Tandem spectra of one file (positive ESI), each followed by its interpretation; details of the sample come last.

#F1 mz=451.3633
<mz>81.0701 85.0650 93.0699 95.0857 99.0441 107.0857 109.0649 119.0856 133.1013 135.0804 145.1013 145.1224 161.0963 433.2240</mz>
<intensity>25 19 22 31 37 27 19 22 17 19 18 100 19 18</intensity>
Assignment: Best ion formula, uncertain: C24H51O7+. This scan alone may not settle the call. (p = 0.79). Eluted at 8.3 min.

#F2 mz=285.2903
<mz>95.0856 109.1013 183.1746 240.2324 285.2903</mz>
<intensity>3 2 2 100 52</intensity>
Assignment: Precursor loses C2H7N to 240.2324. [M+H]+ of C17H36N2O; probably N-[3-(Dimethylamino)propyl]dodecanamide, CCCCCCCCCCCC(=O)NCCCN(C)C or a near isomer. Class: Fatty Acyls. (p = 0.89). Eluted at 8.5 min.
Candidates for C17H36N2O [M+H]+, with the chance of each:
- N-[3-(Dimethylamino)propyl]dodecanamide, CCCCCCCCCCCC(=O)NCCCN(C)C: 0.89
- other: 0.11

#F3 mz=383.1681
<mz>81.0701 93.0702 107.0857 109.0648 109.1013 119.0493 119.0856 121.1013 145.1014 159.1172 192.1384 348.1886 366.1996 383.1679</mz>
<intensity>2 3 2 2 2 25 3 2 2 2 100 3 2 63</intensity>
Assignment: Ion formula C17H28NaO8+; adduct and structure open. This ion alone may not settle the call. Much of the strong signal is not assigned to this ion. Eluted at 8.1 min.

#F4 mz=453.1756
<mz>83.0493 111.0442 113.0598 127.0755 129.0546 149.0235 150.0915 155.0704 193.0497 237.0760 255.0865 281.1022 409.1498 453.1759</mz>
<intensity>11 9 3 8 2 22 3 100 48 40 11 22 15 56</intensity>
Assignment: Best ion formula, uncertain: C22H29O10+. Class: Carboxylic acids and derivatives. (p = 0.81). Eluted at 8.6 min.

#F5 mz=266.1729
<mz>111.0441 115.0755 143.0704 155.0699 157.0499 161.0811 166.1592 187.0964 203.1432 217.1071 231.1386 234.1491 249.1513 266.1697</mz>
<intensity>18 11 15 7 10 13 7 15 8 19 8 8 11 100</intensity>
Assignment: Ion formula C13H25NNaO3+; adduct and structure open. This ion alone may not settle the call. (p = 0.97). Eluted at 8.4 min.

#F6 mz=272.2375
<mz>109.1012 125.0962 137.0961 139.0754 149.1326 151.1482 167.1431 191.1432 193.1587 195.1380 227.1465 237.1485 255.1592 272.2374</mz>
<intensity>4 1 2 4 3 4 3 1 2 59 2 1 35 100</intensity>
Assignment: Low-mass fragments fit 151.1482 C11H19+, 149.1326 C11H17+, 109.1012 C8H13+. Eluted at 8.6 min.

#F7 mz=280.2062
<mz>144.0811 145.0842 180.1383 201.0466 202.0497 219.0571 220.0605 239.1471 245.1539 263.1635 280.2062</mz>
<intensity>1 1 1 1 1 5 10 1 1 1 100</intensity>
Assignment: Best ion formula, uncertain: C20H26N+. This scan alone may not settle the call. Eluted at 8.4 min.

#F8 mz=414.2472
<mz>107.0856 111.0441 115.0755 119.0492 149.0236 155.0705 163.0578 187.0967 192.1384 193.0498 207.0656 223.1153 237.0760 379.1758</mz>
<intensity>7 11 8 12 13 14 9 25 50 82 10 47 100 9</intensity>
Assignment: Low-mass fragments fit 155.0705 C8H11O3+, 115.0755 C6H11O2+, 111.0441 C6H7O2+. Eluted at 8.0 min.

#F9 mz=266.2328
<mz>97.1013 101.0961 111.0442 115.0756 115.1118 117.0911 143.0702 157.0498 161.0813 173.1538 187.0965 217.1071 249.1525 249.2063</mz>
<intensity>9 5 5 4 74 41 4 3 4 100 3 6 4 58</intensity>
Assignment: Precursor loses NH3 to 249.2063. [M+NH4]+ of C13H28O4; best candidate, uncertain: Tri(propylene glycol) butyl ether, CCCCOCC(C)OCC(C)OCC(C)O. Class: Organooxygen compounds. (p = 0.69). Eluted at 8.2 min.
Candidates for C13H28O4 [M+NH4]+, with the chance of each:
- Tri(propylene glycol) butyl ether, CCCCOCC(C)OCC(C)OCC(C)O: 0.69
- 3-[3-(3-butoxypropoxy)propoxy]propan-1-ol, CCCCOCCCOCCCOCCCO: 0.08
- other: 0.23

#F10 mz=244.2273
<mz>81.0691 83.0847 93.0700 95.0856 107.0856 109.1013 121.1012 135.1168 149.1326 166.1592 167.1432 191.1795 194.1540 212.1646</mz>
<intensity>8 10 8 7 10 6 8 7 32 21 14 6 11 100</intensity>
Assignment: Main product ions: 167.1432 C11H19O+, 166.1592 C11H20N+, 149.1326 C11H17+. Ion formula C14H30NO2+; adduct and structure open. Much of the strong signal is not assigned to this ion. Eluted at 8.4 min.

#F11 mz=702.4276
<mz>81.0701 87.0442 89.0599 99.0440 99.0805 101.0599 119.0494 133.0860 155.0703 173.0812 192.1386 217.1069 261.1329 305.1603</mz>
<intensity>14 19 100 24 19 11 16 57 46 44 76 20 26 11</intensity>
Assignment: Peaks explained: 192.1386 C12H18NO+, 133.0860 C6H13O3+, 89.0599 C4H9O2+. Best ion formula, uncertain: C32H64NO15+. (p = 0.51). Eluted at 7.9 min.

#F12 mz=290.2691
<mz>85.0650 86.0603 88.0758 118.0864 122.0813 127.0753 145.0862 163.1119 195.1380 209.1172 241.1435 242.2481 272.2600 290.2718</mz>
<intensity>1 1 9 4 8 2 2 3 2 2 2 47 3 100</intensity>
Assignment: Low-mass fragments fit 122.0813 C4H12NO3+, 118.0864 C5H12NO2+, 88.0758 C4H10NO+. Formula candidates: C16H36NO3+ 0.90. Eluted at 8.7 min.

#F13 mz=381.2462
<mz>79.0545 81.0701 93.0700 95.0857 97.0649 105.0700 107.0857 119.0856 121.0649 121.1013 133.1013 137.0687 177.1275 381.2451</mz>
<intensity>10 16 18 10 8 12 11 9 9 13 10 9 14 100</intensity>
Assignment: Low-mass fragments fit 121.1013 C9H13+, 93.0700 C7H9+, 81.0701 C6H9+. Formula candidates: C22H37O3S+ 0.33. Eluted at 8.3 min.

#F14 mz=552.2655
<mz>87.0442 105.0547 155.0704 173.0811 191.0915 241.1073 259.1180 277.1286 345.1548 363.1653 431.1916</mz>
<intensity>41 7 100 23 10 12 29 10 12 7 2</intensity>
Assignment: Likely CC(O)CC(=O)OC(C)CC(=O)OC(C)CC(=O)OC(C)CC(=O)OC(C)CC(=O)OC(C)CC(=O)O (C24H38O13, [M+NH4]+). Class: Carboxylic acids and derivatives. (p = 0.76). Eluted at 8.2 min.
Candidates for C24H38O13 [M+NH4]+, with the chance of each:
- CC(O)CC(=O)OC(C)CC(=O)OC(C)CC(=O)OC(C)CC(=O)OC(C)CC(=O)OC(C)CC(=O)O: 0.76
- other: 0.24

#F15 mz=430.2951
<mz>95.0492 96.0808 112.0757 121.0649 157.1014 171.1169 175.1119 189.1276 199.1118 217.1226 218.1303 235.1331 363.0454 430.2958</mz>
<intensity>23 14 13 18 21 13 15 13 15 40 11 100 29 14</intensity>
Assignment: Ion formula C26H40NO4+; adduct and structure open. This scan alone may not settle the call. (p = 0.94). Eluted at 8.0 min.

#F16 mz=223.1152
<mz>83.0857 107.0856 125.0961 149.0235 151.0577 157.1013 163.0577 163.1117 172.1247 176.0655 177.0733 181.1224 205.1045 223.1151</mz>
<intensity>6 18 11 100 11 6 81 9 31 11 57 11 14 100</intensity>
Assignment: Precursor loses H2O to 205.1045, C2H6O to 177.0733. Ion formula C13H19OS+; adduct and structure open. This scan alone may not settle the call. (p = 0.95). Eluted at 8.1 min.

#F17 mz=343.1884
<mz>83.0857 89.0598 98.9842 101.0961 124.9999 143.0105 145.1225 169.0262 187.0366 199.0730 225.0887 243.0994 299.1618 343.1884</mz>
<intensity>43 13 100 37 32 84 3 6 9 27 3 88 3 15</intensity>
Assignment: [M+H]+ of C14H31O7P; best candidate, uncertain: bis(2-butoxyethyl) 2-hydroxyethyl phosphate, CCCCOCCOP(=O)(OCCO)OCCOCCCC. Class: Organic phosphoric acids and derivatives. (p = 0.63). Eluted at 8.3 min.
Candidates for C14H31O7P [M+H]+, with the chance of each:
- bis(2-butoxyethyl) 2-hydroxyethyl phosphate, CCCCOCCOP(=O)(OCCO)OCCOCCCC: 0.63
- CCCCOCCOCCOP(=O)(O)OCCOCCCC (in silico): 0.05
- other: 0.32

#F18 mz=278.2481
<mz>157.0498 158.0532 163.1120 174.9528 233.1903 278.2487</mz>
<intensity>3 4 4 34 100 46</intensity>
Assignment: Precursor loses C2H7N to 233.1903. Ion formula C18H32NO+; adduct and structure open. This scan alone may not settle the call. (p = 0.96). Eluted at 8.2 min.

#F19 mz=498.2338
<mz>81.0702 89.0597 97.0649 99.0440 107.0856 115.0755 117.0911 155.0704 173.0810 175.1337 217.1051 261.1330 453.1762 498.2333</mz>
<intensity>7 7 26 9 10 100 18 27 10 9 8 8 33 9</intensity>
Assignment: Precursor loses C2H7N to 453.1762. Fragments: 453.1762 C22H29O10+, 155.0704 C8H11O3+, 115.0755 C6H11O2+, 97.0649 C6H9O+. Best ion formula, uncertain: C24H36NO10+. (p = 0.75). Eluted at 8.3 min.

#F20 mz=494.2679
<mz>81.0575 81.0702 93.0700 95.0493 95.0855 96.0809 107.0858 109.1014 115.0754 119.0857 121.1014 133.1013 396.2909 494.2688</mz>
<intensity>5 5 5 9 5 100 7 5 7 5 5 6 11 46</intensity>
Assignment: Precursor loses H3PO4 to 396.2909. Formula candidates: C26H41NO6P+ 0.57; C33H36NO3+ 0.26. The first would be C26H40NO6P as [M+H]+. Assuming C26H41NO6P+: main product ions: 396.2909 C26H38NO2+, 96.0809 C6H10N+, 95.0493 C6H7O+. Eluted at 7.9 min.

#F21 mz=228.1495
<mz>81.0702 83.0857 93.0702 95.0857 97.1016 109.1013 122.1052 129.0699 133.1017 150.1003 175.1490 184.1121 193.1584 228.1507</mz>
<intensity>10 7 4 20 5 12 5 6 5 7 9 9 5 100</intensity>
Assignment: Best ion formula, uncertain: C14H18N3+. (p = 0.77). Eluted at 8.0 min.

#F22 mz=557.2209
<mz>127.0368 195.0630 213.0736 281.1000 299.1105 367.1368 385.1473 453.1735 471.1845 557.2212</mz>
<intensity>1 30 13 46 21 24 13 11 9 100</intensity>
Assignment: Likely CC(O)CC(=O)OC(C)CC(=O)OC(C)CC(=O)OC(C)CC(=O)OC(C)CC(=O)OC(C)CC(=O)O (C24H38O13, [M+Na]+). Class: Carboxylic acids and derivatives. (p = 0.79). Eluted at 8.2 min.
Candidates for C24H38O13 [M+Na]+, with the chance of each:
- CC(O)CC(=O)OC(C)CC(=O)OC(C)CC(=O)OC(C)CC(=O)OC(C)CC(=O)OC(C)CC(=O)O: 0.79
- other: 0.21

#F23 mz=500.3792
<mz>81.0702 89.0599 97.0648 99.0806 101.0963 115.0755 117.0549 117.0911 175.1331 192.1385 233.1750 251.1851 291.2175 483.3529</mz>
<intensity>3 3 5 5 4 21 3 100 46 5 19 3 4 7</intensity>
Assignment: Peaks explained: 483.3529 C24H51O9+, 233.1750 C12H25O4+, 175.1331 C9H19O3+, 117.0911 C6H13O2+, 115.0755 C6H11O2+, 99.0806 C6H11O+. Likely PPG (8), CC(O)COC(C)COC(C)COC(C)COC(C)COC(C)COC(C)COC(C)CO (C24H50O9, [M+NH4]+). Class: Organooxygen compounds. (p = 0.75). Eluted at 8.0 min.
Candidates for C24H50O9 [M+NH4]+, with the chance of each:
- PPG (8), CC(O)COC(C)COC(C)COC(C)COC(C)COC(C)COC(C)COC(C)CO: 0.75
- OCCCOCCCOCCCOCCCOCCCOCCCOCCCOCCCO: 0.05
- CC(O)COC(C)COC(C)COC(C)COCC(C)OCC(C)OCC(C)OCC(C)O: 0.04
- other: 0.16

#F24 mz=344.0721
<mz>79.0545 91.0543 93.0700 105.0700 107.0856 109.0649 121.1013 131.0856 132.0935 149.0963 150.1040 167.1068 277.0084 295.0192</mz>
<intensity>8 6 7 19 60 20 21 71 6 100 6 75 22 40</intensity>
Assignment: Low-mass fragments fit 131.0856 C10H11+, 121.1013 C9H13+, 107.0856 C8H11+. Formula candidates: C15H19ClNO4S+ 0.16. Eluted at 8.2 min.

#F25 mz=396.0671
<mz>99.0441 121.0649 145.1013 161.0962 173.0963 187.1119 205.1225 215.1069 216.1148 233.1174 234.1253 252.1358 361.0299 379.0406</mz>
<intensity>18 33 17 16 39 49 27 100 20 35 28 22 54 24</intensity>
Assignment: Precursor loses NH3 to 379.0406, H2O + NH3 to 361.0299. Low-mass fragments fit 145.1013 C11H13+, 121.0649 C8H9O+, 99.0441 C5H7O2+. Formula candidates: C18H19ClNO5S+ 0.37. Eluted at 8.3 min.

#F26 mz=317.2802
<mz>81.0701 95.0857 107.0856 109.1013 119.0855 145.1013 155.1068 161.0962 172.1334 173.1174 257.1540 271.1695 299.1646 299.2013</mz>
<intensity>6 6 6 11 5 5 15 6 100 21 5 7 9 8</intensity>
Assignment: Best ion formula, uncertain: C17H37N2O3+. This ion alone may not settle the call. (p = 0.57). Eluted at 8.1 min.

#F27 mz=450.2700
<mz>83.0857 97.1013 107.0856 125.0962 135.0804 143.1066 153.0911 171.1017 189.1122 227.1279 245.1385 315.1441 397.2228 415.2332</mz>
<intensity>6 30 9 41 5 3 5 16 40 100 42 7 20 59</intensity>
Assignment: Precursor loses H2O + NH3 to 415.2332. Best ion formula, uncertain: C21H40NO9+. Eluted at 8.1 min.

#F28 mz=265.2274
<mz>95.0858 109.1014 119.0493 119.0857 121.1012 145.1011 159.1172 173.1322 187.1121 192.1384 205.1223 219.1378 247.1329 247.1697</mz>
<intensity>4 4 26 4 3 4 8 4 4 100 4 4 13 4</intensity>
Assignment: Best ion formula, uncertain: C16H29N2O+. The call may need more than this one scan. (p = 0.65). Eluted at 7.9 min.

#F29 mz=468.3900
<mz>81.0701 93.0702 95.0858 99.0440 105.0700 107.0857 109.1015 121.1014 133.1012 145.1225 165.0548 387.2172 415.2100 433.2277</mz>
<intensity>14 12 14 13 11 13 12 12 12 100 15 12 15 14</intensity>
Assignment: Ion C24H54NO7+, likely [M+NH4]+ of C24H50O7; structure open. (p = 0.85). Eluted at 8.3 min.

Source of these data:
Source given for the study: environmental samples
MS platform: Q Exactive
Study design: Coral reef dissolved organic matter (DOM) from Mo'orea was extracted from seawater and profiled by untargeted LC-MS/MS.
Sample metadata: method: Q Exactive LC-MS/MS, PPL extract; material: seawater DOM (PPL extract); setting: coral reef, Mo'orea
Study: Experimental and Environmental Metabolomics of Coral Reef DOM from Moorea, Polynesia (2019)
